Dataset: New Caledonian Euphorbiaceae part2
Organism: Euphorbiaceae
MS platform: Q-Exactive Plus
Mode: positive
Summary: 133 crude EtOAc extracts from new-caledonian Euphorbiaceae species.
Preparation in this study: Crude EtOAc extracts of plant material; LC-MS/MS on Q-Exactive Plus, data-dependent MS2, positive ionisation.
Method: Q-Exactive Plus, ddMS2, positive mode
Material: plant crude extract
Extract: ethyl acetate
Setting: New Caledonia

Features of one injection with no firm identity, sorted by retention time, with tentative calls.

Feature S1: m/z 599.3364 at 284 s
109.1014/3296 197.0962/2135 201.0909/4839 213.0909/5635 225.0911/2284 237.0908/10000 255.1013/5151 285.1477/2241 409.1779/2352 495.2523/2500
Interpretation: Fragments with one fitting formula: 109.1014 C8H13+. Formula: undetermined. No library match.

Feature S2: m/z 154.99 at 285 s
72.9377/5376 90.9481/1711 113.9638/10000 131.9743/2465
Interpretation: Reads as inorganic or metal-containing ion.

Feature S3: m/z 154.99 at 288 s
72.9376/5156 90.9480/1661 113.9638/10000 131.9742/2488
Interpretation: Reads as inorganic or metal-containing ion.

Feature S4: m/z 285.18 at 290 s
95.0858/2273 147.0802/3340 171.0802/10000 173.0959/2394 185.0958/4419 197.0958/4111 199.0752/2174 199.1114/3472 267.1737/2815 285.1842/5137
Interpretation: Fragments with one fitting formula: 95.0858 C7H11+. Formula: undetermined. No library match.

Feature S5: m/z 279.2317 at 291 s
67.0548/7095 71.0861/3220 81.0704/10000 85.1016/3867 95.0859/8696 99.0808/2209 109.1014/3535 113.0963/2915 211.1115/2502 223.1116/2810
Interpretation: Fragments with one fitting formula: 113.0963 C7H13O+, 109.1014 C8H13+, 99.0808 C6H11O+, 95.0859 C7H11+, 85.1016 C6H13+, 81.0704 C6H9+, 71.0861 C5H11+, 67.0548 C5H7+. Formula: undetermined. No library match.

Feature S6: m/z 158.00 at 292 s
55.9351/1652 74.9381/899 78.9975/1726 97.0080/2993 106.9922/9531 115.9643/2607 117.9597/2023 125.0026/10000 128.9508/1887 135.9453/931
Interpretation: Reads as inorganic or metal-containing ion. A better scan would help confirm this.

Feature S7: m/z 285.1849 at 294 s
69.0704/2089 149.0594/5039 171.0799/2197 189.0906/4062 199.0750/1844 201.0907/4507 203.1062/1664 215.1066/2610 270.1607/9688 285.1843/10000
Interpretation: Fragments with one fitting formula: 69.0704 C5H9+. Formula: undetermined. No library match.

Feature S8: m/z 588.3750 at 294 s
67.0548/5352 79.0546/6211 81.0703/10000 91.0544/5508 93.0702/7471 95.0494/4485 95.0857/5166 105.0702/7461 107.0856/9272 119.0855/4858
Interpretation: Fragments with one fitting formula: 107.0856 C8H11+, 105.0702 C8H9+, 95.0857 C7H11+, 93.0702 C7H9+, 91.0544 C7H7+, 81.0703 C6H9+, 79.0546 C6H7+, 67.0548 C5H7+. Possible markers: 91.0544 (benzyl or tropylium). Formula: undetermined. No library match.

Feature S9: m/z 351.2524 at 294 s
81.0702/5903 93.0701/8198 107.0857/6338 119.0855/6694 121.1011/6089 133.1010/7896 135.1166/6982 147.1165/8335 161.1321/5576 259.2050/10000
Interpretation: Fragments with one fitting formula: 119.0855 C9H11+, 107.0857 C8H11+, 93.0701 C7H9+, 81.0702 C6H9+. Formula: undetermined. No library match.

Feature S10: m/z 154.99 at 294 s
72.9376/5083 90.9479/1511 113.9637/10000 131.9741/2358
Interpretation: Reads as inorganic or metal-containing ion.

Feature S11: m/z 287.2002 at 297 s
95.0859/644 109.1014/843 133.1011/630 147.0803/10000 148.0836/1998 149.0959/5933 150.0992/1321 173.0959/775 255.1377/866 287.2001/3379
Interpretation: Fragments with one fitting formula: 173.0959 C12H13O+, 149.0959 C10H13O+, 147.0803 C10H11O+, 109.1014 C8H13+, 95.0859 C7H11+. Formula: undetermined. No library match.

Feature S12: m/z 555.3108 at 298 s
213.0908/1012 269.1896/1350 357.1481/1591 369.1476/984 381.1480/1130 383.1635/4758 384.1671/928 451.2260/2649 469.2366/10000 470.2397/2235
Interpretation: Formula: undetermined. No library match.

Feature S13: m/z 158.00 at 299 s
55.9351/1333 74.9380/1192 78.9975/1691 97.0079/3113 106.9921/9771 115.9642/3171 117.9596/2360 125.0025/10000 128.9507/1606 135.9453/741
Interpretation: Reads as inorganic or metal-containing ion. A better scan would help confirm this.

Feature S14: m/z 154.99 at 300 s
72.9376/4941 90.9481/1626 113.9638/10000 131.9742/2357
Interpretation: Reads as inorganic or metal-containing ion.

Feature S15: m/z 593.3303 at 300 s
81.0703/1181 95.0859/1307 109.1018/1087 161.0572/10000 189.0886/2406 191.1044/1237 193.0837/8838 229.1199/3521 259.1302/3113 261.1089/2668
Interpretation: Fragments with one fitting formula: 109.1018 C8H13+, 95.0859 C7H11+, 81.0703 C6H9+. Formula: undetermined. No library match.

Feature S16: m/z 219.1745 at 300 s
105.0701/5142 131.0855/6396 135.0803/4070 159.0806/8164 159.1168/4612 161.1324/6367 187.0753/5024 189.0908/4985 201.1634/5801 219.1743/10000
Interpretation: Fragments with one fitting formula: 161.1324 C12H17+, 159.1168 C12H15+, 135.0803 C9H11O+, 131.0855 C10H11+, 105.0701 C8H9+. Formula: undetermined. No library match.

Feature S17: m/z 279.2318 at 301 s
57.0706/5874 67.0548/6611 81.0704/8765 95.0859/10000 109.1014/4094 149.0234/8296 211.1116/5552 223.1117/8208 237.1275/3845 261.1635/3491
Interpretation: Fragments with one fitting formula: 109.1014 C8H13+, 95.0859 C7H11+, 81.0704 C6H9+. Formula: undetermined. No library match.

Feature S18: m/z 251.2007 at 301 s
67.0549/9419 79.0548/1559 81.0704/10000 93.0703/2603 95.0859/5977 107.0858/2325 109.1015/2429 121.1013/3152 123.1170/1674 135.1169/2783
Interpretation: Fragments with one fitting formula: 109.1015 C8H13+, 107.0858 C8H11+, 95.0859 C7H11+, 93.0703 C7H9+, 81.0704 C6H9+, 79.0548 C6H7+. Formula: undetermined. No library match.

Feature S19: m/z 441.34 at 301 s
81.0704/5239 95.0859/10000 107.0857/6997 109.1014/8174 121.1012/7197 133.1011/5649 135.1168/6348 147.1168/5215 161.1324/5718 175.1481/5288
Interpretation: Fragments with one fitting formula: 161.1324 C12H17+, 109.1014 C8H13+, 107.0857 C8H11+, 95.0859 C7H11+, 81.0704 C6H9+. Formula: undetermined. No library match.

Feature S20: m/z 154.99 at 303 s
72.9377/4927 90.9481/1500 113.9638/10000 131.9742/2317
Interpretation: Reads as inorganic or metal-containing ion.

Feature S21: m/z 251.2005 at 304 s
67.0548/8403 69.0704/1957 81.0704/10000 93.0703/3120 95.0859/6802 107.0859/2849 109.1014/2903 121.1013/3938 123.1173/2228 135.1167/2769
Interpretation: Fragments with one fitting formula: 109.1014 C8H13+, 107.0859 C8H11+, 95.0859 C7H11+, 93.0703 C7H9+, 81.0704 C6H9+, 69.0704 C5H9+. Formula: undetermined. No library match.

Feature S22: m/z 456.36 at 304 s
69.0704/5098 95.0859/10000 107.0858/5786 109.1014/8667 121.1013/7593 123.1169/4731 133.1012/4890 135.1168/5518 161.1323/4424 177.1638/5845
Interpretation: Fragments with one fitting formula: 161.1323 C12H17+, 109.1014 C8H13+, 107.0858 C8H11+, 95.0859 C7H11+, 69.0704 C5H9+. Formula: undetermined. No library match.

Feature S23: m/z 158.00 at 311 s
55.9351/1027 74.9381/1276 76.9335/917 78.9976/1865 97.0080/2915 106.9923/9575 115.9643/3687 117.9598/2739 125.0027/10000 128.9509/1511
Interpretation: Reads as inorganic or metal-containing ion. A better scan would help confirm this.

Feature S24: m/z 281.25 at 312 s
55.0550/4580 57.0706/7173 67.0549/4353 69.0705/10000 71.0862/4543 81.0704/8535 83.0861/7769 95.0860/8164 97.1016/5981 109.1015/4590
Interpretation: Fragments with one fitting formula: 83.0861 C6H11+, 81.0704 C6H9+. Formula: undetermined. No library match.

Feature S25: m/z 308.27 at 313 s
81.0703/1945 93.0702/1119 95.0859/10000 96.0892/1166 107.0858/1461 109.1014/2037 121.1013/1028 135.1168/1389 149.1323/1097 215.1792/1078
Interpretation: Fragments with one fitting formula: 149.1323 C11H17+, 109.1014 C8H13+, 107.0858 C8H11+, 95.0859 C7H11+, 93.0702 C7H9+, 81.0703 C6H9+. Formula: undetermined. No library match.

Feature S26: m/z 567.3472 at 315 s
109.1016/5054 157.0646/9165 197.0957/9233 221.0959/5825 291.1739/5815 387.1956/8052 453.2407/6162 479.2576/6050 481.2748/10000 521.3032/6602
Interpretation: Fragments with one fitting formula: 157.0646 C11H9O+, 109.1016 C8H13+. Formula: undetermined. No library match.

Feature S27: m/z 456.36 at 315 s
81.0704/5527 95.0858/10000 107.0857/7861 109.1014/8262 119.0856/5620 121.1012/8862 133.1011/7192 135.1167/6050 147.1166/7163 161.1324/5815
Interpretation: Fragments with one fitting formula: 161.1324 C12H17+, 119.0856 C9H11+, 109.1014 C8H13+, 107.0857 C8H11+, 95.0858 C7H11+, 81.0704 C6H9+. Formula: undetermined. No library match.

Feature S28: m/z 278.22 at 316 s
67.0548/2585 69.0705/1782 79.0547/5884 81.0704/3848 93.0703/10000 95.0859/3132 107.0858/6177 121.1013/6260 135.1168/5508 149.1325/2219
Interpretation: Best ion formula, uncertain: C18H29O2+. The selected precursor is its M+1 isotope peak.

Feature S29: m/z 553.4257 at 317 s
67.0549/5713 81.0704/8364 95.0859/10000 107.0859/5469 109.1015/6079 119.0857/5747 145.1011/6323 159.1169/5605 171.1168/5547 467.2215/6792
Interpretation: Fragments with one fitting formula: 171.1168 C13H15+, 159.1169 C12H15+, 145.1011 C11H13+, 119.0857 C9H11+, 109.1015 C8H13+, 107.0859 C8H11+, 95.0859 C7H11+, 81.0704 C6H9+. Formula: undetermined. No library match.

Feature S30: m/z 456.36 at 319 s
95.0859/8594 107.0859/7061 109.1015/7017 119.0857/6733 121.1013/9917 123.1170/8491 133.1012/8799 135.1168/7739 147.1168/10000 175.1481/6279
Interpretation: Fragments with one fitting formula: 119.0857 C9H11+, 109.1015 C8H13+, 107.0859 C8H11+, 95.0859 C7H11+. Formula: undetermined. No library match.
